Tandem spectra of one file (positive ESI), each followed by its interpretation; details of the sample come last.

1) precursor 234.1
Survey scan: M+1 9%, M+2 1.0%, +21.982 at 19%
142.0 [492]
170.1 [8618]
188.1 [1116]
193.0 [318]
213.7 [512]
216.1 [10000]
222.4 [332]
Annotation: Ion formula probably C9H16NO6+. This spectrum alone may not be enough to confirm it. Elutes at 17.5 min. Collision energy 35.

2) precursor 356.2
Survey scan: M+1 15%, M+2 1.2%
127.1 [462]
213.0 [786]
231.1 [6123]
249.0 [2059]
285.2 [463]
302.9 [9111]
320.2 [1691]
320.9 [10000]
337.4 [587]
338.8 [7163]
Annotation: Ion formula probably C13H26NO10+. This spectrum alone may not be enough to confirm it. Elutes at 17.8 min. Collision energy 35.

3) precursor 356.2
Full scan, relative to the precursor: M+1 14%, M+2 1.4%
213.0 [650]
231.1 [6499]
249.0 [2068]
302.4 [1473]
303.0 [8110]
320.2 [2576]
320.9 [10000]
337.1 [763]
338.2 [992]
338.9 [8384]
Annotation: Ion formula probably C13H26NO10+. This spectrum alone may not be enough to confirm it. Elutes at 17.8 min. Collision energy 35.

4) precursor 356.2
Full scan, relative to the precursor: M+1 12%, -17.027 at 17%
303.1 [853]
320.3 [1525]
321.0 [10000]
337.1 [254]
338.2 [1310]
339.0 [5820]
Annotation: Ion formula probably C13H26NO10+. This spectrum alone may not be enough to confirm it. Elutes at 16.8 min. Collision energy 35.

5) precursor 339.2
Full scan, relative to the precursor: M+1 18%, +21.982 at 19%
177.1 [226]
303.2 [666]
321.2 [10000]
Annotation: Ion formula probably C16H23N2O6+. This spectrum alone may not be enough to confirm it. Elutes at 17.3 min. Collision energy 35.

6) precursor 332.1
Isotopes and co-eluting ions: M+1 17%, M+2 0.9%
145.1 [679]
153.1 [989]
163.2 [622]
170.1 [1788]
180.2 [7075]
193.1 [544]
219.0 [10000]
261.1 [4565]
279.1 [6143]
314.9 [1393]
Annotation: Ion formula probably C14H22NO8+. This spectrum alone may not be enough to confirm it. Elutes at 16.6 min. Collision energy 35.

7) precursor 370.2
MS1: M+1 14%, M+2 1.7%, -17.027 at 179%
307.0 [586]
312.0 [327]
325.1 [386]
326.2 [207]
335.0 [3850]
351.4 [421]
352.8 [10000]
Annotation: Ion formula probably C14H28NO10+. This spectrum alone may not be enough to confirm it. Elutes at 17.0 min. Collision energy 35.

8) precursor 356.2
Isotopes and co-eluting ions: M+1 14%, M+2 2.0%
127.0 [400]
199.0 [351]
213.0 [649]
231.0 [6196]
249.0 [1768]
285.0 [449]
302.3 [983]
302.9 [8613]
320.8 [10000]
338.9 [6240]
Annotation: Ion formula probably C13H26NO10+. This spectrum alone may not be enough to confirm it. Elutes at 17.7 min. Collision energy 35.

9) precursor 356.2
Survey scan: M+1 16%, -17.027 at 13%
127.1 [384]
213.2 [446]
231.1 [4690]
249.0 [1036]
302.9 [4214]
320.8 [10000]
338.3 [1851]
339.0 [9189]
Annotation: Ion formula probably C13H26NO10+. This spectrum alone may not be enough to confirm it. Elutes at 17.8 min. Collision energy 35.

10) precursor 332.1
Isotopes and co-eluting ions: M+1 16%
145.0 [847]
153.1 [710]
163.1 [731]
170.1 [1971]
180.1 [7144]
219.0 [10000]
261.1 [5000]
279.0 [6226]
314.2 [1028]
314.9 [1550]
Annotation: Ion formula probably C14H22NO8+. This spectrum alone may not be enough to confirm it. Elutes at 16.7 min. Collision energy 35.

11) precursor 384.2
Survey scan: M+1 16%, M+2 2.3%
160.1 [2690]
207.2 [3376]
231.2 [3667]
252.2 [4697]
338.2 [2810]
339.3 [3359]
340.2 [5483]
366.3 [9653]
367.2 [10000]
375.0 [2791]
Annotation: Ion formula probably C15H30NO10+. This spectrum alone may not be enough to confirm it. Elutes at 17.8 min. Collision energy 35.

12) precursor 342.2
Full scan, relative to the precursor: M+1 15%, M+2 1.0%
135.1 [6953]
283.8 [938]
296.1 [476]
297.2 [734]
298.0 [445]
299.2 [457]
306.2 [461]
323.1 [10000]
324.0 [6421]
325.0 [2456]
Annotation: Ion formula probably C14H32NO8+. This spectrum alone may not be enough to confirm it. Elutes at 16.7 min. Collision energy 35.

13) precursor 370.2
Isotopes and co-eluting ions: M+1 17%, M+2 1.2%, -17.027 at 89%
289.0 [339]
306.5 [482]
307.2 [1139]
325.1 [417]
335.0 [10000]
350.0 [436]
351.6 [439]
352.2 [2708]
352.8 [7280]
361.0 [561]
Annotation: Ion formula probably C14H28NO10+. This spectrum alone may not be enough to confirm it. Elutes at 17.1 min. Collision energy 35.

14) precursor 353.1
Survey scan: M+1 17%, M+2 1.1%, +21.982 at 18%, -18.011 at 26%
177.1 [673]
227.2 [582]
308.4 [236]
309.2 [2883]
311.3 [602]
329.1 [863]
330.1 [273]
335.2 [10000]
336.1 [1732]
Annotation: Ion formula probably C16H21N2O7+. This spectrum alone may not be enough to confirm it. Elutes at 17.5 min. Collision energy 35.

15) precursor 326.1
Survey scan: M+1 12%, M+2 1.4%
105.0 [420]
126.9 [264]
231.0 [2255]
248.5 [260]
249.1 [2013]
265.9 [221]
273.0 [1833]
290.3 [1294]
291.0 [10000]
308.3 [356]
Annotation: Ion formula probably C12H24NO9+. This spectrum alone may not be enough to confirm it. Elutes at 17.8 min. Collision energy 35.

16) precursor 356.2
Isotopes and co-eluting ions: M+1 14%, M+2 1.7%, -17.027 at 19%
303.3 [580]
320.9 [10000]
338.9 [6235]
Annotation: Ion formula probably C13H26NO10+. This spectrum alone may not be enough to confirm it. Elutes at 16.8 min. Collision energy 35.

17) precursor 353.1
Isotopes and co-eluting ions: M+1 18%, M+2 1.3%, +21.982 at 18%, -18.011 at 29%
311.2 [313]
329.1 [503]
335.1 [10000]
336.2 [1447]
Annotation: Ion formula probably C16H21N2O7+. This spectrum alone may not be enough to confirm it. Elutes at 17.4 min. Collision energy 35.

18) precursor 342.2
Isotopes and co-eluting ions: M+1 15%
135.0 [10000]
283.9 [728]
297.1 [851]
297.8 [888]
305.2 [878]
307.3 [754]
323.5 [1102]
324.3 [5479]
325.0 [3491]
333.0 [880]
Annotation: Ion formula probably C14H32NO8+. This spectrum alone may not be enough to confirm it. Elutes at 16.8 min. Collision energy 35.

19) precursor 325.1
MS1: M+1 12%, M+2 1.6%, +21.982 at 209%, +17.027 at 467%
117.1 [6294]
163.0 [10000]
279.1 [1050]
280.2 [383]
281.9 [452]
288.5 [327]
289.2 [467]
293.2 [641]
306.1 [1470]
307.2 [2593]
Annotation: Ion formula probably C13H25O9+. This spectrum alone may not be enough to confirm it. Elutes at 17.2 min. Collision energy 35.

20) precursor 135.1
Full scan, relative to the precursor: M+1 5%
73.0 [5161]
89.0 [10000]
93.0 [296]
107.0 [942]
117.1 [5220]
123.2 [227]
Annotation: Ion formula probably C6H15O3+. This spectrum alone may not be enough to confirm it. Elutes at 16.6 min. Collision energy 35.

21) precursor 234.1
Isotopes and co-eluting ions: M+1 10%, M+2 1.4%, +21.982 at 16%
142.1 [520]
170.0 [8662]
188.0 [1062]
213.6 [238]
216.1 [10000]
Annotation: Ion formula probably C9H16NO6+. This spectrum alone may not be enough to confirm it. Elutes at 17.4 min. Collision energy 35.

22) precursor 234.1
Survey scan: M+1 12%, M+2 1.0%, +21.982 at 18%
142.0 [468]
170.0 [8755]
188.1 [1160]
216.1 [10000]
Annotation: Ion formula probably C9H16NO6+. This spectrum alone may not be enough to confirm it. Elutes at 17.3 min. Collision energy 35.

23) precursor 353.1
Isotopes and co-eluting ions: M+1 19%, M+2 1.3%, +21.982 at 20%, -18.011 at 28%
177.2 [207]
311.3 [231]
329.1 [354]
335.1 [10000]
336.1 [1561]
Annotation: Ion formula probably C16H21N2O7+. This spectrum alone may not be enough to confirm it. Elutes at 17.4 min. Collision energy 35.

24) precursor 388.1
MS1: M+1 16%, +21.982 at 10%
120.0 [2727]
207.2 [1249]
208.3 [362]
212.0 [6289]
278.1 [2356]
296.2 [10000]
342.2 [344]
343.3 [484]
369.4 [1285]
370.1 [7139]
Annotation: Ion formula probably C17H18N5O6+. This spectrum alone may not be enough to confirm it. Elutes at 17.4 min. Collision energy 35.
Ranked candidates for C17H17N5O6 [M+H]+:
- 16% Cc1cc2nc3c(=O)[nH]c(=O)nc-3n(CC(O)C(O)C(O)CO)c2cc1C#N
- 9% [C-]#[N+]c1cc2c(cc1C)nc1c(=O)[nH]c(=O)nc-1n2CC(O)C(O)C(O)CO
- 75% not listed

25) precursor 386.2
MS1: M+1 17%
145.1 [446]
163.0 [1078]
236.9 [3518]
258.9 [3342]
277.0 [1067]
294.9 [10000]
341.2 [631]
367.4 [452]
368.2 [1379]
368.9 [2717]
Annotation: Ion formula probably C15H32NO10+. This spectrum alone may not be enough to confirm it. Elutes at 17.3 min. Collision energy 35.

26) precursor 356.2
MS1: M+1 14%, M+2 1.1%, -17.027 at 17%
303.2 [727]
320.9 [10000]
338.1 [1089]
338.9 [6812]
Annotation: Ion formula probably C13H26NO10+. This spectrum alone may not be enough to confirm it. Elutes at 16.9 min. Collision energy 35.

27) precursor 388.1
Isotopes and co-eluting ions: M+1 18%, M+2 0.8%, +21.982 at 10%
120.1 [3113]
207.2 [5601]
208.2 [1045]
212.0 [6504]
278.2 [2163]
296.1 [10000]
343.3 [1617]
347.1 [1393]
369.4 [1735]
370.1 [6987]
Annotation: Ion formula probably C17H18N5O6+. This spectrum alone may not be enough to confirm it. Elutes at 17.5 min. Collision energy 35.

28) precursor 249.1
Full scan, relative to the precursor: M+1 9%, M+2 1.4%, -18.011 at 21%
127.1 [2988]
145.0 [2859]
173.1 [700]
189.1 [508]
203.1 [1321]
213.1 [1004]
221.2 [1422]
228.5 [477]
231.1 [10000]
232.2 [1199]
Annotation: Ion formula probably C9H13O8+. This spectrum alone may not be enough to confirm it. Elutes at 16.9 min. Collision energy 35.

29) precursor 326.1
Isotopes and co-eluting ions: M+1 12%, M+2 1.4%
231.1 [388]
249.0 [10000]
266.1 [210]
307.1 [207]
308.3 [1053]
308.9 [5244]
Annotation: Ion formula probably C12H24NO9+. This spectrum alone may not be enough to confirm it. Elutes at 17.0 min. Collision energy 35.

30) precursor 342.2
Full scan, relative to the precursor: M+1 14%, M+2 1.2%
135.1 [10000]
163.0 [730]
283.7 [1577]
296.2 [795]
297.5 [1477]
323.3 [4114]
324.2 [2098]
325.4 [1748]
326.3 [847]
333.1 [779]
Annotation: Ion formula probably C14H32NO8+. This spectrum alone may not be enough to confirm it. Elutes at 16.7 min. Collision energy 35.

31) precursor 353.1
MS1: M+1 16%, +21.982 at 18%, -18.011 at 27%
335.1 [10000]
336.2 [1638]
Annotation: Ion formula probably C16H21N2O7+. This spectrum alone may not be enough to confirm it. Elutes at 17.4 min. Collision energy 35.

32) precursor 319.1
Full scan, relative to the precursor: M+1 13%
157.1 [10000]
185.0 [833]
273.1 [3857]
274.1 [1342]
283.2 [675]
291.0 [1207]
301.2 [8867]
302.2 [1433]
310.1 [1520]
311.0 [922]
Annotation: Ion formula probably C15H19N4O4+. This spectrum alone may not be enough to confirm it. Elutes at 16.7 min. Collision energy 35.

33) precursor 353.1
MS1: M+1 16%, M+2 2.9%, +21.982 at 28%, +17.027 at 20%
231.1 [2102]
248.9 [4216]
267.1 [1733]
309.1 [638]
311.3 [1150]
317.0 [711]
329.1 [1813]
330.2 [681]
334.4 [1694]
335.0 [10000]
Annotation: Ion formula probably C25H22P+. This spectrum alone may not be enough to confirm it. Elutes at 16.8 min. Collision energy 35.

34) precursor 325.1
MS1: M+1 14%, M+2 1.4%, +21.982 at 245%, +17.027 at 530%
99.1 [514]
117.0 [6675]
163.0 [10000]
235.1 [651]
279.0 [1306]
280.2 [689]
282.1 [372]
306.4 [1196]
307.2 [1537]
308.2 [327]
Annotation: Ion formula probably C13H25O9+. This spectrum alone may not be enough to confirm it. Elutes at 17.1 min. Collision energy 35.

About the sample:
Listed for the study as a whole: Medicago truncatula, blank sample
MS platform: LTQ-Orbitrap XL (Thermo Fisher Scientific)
Run details: treatment: Unlabeled; tissue: shoot; cultivar: Jemalong A17; organism: Medicago truncatula
Data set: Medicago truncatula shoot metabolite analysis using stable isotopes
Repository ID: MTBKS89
